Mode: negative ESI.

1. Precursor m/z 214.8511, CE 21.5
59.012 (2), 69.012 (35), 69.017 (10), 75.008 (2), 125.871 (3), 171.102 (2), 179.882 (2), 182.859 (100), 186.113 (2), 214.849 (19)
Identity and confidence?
Reads as inorganic or metal-containing ion. A better scan would help confirm this. (p = 0.78) The spectrum may be mixed. RT 35.1 min.

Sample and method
Species: Solanum lycopersicum
Acquired on: Thermo Q Exactive Plus Orbitrap
Method: C30 reversed phase, negative mode
Strain: Moneymaker
Extract: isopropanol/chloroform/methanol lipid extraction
Material: roots
Treatment: hypoxia (48 h waterlogging)
This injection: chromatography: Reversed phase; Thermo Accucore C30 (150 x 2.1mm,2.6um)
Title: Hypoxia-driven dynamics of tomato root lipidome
